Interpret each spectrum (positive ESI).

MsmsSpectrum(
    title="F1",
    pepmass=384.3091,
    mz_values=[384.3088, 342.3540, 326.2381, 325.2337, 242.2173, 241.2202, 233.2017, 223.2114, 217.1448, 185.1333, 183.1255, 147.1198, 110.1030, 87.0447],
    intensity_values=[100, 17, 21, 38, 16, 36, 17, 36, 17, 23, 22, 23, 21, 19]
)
Mass differences fit C3H9N to 325.2337. Composition C22H42NO4+; not identified further. A better scan would help confirm this. Much of the strong signal is not assigned to this ion. tR 5.6 min.

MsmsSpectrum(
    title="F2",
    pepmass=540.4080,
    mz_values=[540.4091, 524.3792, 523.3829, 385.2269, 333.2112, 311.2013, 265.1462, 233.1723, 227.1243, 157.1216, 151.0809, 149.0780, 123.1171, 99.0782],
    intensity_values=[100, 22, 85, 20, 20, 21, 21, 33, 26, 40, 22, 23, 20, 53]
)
Mass differences fit NH3 to 523.3829. Composition C27H58NO9+; not identified further. A better scan would help confirm this. tR 5.6 min.

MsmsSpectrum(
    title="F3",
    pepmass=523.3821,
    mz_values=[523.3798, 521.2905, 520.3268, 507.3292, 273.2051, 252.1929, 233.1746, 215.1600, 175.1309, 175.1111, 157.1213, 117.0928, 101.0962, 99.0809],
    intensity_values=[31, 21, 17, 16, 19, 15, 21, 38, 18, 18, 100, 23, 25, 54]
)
Ion formula probably C27H55O9+. A better scan would help confirm this. (p = 0.74). tR 5.7 min.

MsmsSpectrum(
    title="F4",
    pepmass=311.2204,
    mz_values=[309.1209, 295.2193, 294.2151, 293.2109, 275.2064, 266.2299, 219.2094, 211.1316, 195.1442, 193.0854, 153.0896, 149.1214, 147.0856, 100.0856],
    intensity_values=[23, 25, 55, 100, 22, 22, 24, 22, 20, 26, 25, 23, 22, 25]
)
Mass differences fit H2O to 293.2109. Ion formula probably C18H31O4+. Much of the strong signal is not assigned to this ion. tR 5.7 min.

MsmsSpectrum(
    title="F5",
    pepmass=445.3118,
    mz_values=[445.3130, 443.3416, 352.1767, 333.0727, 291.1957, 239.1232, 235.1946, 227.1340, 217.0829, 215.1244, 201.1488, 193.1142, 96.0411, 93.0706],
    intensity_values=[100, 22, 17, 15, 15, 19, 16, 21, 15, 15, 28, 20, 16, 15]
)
Composition C22H46NaO7+; not identified further. This ion alone may not settle the call. tR 5.7 min.

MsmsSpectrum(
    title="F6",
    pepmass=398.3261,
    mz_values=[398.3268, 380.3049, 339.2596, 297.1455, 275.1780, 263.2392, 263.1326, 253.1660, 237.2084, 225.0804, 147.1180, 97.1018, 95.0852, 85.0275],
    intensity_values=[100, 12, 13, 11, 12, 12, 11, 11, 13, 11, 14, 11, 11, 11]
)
Ion formula probably C23H44NO4+. tR 5.7 min.

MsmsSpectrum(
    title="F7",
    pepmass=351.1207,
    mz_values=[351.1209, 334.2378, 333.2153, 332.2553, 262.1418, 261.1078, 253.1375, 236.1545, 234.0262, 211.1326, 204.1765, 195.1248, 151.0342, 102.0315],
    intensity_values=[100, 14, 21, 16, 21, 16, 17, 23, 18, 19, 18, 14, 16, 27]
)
Ion formula probably C19H20NaO5+. This ion alone may not settle the call. tR 5.7 min.

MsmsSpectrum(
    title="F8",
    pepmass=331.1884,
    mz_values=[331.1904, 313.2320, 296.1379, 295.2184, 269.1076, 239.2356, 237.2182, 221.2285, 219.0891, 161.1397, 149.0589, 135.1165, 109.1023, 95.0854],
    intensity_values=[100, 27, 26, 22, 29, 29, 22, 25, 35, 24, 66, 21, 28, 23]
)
Ion formula probably C20H27O4+. A better scan would help confirm this. Much of the strong signal is not assigned to this ion. tR 5.8 min.

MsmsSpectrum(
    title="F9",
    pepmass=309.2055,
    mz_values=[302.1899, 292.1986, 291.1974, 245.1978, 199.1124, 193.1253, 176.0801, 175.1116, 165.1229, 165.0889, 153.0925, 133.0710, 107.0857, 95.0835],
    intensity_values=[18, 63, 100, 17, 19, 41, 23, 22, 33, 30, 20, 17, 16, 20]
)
Mass differences fit H2O to 291.1974. Ion formula probably C18H29O4+. Much of the strong signal is not assigned to this ion. tR 5.8 min.

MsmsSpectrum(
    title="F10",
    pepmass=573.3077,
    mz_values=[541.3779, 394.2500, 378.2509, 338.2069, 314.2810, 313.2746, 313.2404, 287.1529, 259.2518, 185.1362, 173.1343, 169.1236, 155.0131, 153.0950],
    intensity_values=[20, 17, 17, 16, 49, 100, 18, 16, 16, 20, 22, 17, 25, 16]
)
No confident formula. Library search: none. tR 5.8 min.

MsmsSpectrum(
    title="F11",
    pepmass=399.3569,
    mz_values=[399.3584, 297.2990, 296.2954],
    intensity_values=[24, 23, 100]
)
Likely pendecamaine, CCCCCCCCCCCCCCCC(=O)NCCC[N+](C)(C)CC(=O)[O-] or a close isomer (C23H46N2O3, [M+H]+). (p = 0.79). tR 5.8 min.
Ranked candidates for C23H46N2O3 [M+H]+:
  pendecamaine, CCCCCCCCCCCCCCCC(=O)NCCC[N+](C)(C)CC(=O)[O-] 0.79
  none of these 0.21

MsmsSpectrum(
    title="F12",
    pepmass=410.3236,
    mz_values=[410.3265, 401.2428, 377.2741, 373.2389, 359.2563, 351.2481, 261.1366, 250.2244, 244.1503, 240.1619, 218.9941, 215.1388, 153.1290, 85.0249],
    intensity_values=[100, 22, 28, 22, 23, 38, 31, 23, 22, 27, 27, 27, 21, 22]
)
Mass differences fit C3H9N to 351.2481. Ion formula probably C24H44NO4+. A better scan would help confirm this. Much of the strong signal is not assigned to this ion. tR 5.8 min.

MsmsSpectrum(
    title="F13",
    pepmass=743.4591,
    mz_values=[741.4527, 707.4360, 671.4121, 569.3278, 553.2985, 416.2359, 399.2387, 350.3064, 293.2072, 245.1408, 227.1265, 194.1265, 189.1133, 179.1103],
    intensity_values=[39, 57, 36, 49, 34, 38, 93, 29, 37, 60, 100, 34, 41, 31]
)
Mass differences fit 2 H2O to 707.4360. No confident formula. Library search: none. tR 5.8 min.

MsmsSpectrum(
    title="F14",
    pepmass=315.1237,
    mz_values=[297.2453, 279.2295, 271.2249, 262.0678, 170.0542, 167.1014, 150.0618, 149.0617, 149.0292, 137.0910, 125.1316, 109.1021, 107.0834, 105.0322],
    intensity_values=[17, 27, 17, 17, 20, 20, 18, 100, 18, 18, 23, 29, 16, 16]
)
[M+H]+ of C18H18O5; a weak lead is Diethylene glycol dibenzoate, O=C(OCCOCCOC(=O)c1ccccc1)c1ccccc1 or something close to it. Much of the strong signal is not assigned to this ion. tR 5.9 min.

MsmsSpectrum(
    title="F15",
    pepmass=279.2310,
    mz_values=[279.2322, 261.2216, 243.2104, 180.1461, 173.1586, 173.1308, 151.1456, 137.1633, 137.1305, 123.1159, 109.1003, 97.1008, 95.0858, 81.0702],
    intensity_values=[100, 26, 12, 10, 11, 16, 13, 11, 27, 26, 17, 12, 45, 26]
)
Mass differences fit H2O to 261.2216, 2 H2O to 243.2104. Composition C18H31O2+; not identified further. tR 5.9 min.

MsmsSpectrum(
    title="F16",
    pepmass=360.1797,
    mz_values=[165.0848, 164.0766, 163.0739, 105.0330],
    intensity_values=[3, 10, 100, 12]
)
[M+NH4]+ of C20H22O5; best candidate, uncertain: Di(propylene glycol) dibenzoate, CC(COCC(C)OC(=O)c1ccccc1)OC(=O)c1ccccc1. (p = 0.61). tR 5.9 min.
Ranked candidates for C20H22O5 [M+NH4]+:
  Di(propylene glycol) dibenzoate, CC(COCC(C)OC(=O)c1ccccc1)OC(=O)c1ccccc1 0.61
  2-(2-benzoyloxypropoxy)propyl benzoate, CC(COC(=O)c1ccccc1)OCC(C)OC(=O)c1ccccc1 0.14
  2-(1-benzoyloxypropan-2-yloxy)propyl benzoate, CC(COC(=O)c1ccccc1)OC(C)COC(=O)c1ccccc1 0.06
  3-(3-benzoyloxypropoxy)propyl benzoate, O=C(OCCCOCCCOC(=O)c1ccccc1)c1ccccc1 0.04
  none of these 0.15

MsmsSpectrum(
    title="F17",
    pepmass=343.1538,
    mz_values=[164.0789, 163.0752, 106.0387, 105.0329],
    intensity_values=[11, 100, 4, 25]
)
[M+H]+ of C20H22O5; best candidate, uncertain: Di(propylene glycol) dibenzoate, CC(COCC(C)OC(=O)c1ccccc1)OC(=O)c1ccccc1. A better scan would help confirm this. (p = 0.59). tR 5.9 min.
Ranked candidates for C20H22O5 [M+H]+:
  Di(propylene glycol) dibenzoate, CC(COCC(C)OC(=O)c1ccccc1)OC(=O)c1ccccc1 0.59
  2-(2-benzoyloxypropoxy)propyl benzoate, CC(COC(=O)c1ccccc1)OCC(C)OC(=O)c1ccccc1 0.08
  3-(3-benzoyloxypropoxy)propyl benzoate, O=C(OCCCOCCCOC(=O)c1ccccc1)c1ccccc1 0.04
  none of these 0.29

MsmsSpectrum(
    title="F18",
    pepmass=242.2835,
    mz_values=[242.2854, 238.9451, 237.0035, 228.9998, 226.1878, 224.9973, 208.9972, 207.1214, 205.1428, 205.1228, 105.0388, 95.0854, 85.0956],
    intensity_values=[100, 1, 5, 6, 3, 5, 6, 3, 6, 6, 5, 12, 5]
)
Ion formula probably C16H36N+. tR 5.9 min.

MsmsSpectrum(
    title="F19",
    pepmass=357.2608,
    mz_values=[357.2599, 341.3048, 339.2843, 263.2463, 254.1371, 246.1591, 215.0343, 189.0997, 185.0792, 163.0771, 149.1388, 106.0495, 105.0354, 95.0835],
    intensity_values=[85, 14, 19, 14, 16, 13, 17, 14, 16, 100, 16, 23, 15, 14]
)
By mass alone: 149.1388 C5H17N4O+, 106.0495 C3H8NO3+. No confident formula. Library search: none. tR 5.9 min.

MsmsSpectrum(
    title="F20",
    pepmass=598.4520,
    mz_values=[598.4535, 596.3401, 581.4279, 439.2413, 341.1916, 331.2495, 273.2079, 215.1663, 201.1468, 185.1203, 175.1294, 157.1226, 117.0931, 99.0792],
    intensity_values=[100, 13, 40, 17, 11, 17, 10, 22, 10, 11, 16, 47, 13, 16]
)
Mass differences fit NH3 to 581.4279. Composition C30H64NO10+; not identified further. A better scan would help confirm this. tR 6.0 min.

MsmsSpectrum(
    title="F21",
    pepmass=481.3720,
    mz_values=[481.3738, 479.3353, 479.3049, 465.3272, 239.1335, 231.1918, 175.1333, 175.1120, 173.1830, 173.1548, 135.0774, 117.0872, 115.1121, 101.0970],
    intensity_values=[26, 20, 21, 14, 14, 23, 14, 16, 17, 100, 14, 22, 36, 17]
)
Composition C25H53O8+; not identified further. A better scan would help confirm this. Much of the strong signal is not assigned to this ion. tR 6.0 min.

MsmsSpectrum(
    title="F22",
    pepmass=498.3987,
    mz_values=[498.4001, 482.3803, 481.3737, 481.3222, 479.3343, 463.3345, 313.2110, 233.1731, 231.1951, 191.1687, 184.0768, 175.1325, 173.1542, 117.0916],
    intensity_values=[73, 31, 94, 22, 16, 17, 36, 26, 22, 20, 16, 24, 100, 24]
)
Mass differences fit NH3 to 481.3737. Likely formula C25H52O8 ([M+NH4]+, ion C25H56NO8+). A better scan would help confirm this. (p = 0.91). tR 6.0 min.
Ranked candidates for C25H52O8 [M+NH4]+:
  CCCCOCC(C)OCC(C)OCC(C)OCC(C)OCC(C)OCC(C)OCC(C)O 0.28
  CC(C)COC(C)COC(C)COC(C)COC(C)COC(C)COC(C)COC(C)CO 0.11
  CCCCCC(O)COC(C)COC(C)COC(C)COC(C)COC(C)COC(C)CO 0.09
  CCCCOC(C)COC(C)COC(C)COC(C)COC(C)COC(C)COC(C)CO 0.08
  CCC(C)OCC(C)OCC(C)OCC(C)OCC(C)OCC(C)OCC(C)OCC(C)O 0.05
  none of these 0.39

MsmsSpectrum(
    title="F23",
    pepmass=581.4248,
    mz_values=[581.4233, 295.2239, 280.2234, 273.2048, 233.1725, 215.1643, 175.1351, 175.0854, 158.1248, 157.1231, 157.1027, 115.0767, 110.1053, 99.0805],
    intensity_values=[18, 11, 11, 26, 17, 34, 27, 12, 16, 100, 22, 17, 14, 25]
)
Ion formula probably C30H61O10+. (p = 0.57). tR 6.0 min.
Ranked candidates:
  PPG (10), CC(O)COC(C)COC(C)COC(C)COC(C)COC(C)COC(C)COC(C)COC(C)COC(C)CO as [M+H-H2O]+ 0.18
  CCC(C)(C)C(=O)OC(C)COC(C)COC(C)COC(C)COC(C)COC(C)COC(C)COC(C)CO as [M+H]+ 0.07
  none of these 0.75

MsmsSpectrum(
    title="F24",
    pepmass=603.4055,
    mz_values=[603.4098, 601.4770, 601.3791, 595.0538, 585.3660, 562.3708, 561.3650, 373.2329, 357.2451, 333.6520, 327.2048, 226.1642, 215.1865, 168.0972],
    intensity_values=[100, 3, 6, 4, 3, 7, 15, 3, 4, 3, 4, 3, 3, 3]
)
Composition C30H60NaO10+; not identified further. This ion alone may not settle the call. tR 6.0 min.

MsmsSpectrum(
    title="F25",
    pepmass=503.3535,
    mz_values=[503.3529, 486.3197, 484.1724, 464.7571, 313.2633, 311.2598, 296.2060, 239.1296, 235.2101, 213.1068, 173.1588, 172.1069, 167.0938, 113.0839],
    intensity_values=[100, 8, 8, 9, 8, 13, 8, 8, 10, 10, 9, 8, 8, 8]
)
Composition C25H52NaO8+; not identified further. This ion alone may not settle the call. tR 6.0 min.

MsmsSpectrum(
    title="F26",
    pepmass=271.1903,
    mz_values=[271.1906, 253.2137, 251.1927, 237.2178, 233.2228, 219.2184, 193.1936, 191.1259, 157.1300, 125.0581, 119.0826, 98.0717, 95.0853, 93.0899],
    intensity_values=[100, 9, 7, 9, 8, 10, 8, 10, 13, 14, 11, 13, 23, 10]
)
Ion formula probably C15H27O4+. A better scan would help confirm this. tR 6.1 min.

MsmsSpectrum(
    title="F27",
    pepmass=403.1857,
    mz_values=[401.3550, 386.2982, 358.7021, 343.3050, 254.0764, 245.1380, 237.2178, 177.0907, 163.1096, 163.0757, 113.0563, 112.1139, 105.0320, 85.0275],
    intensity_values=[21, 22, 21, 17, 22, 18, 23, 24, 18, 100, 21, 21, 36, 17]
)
By mass alone: 112.1139 C7H14N+. Formula candidates: C21H27N2O6+ (67% of fragment height). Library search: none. tR 6.2 min.

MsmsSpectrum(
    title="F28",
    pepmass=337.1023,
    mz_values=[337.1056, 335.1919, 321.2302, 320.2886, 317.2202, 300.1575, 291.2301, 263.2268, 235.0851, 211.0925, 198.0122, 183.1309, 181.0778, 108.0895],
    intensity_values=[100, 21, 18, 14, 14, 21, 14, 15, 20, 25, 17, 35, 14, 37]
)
Ion formula probably C18H18NaO5+. This ion alone may not settle the call. tR 6.2 min.

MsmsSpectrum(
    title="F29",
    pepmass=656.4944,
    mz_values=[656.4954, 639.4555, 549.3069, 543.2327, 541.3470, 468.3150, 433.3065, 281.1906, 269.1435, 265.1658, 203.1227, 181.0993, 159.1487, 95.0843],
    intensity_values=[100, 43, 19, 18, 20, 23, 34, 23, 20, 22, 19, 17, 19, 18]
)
Composition C33H70NO11+; not identified further. A better scan would help confirm this. tR 6.2 min.

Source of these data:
Species named by the depositors: Homo sapiens
Acquired on: maXis
Preparation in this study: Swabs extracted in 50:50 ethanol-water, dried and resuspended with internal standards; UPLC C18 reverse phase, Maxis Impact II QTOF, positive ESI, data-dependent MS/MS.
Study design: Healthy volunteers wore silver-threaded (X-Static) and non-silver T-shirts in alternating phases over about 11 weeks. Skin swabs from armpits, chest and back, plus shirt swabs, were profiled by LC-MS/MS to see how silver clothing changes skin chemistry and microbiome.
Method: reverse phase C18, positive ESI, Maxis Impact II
Time: Week 11
Material: shirt swab
Dataset: Lululemon clothes study
Tags: clothes, beauty
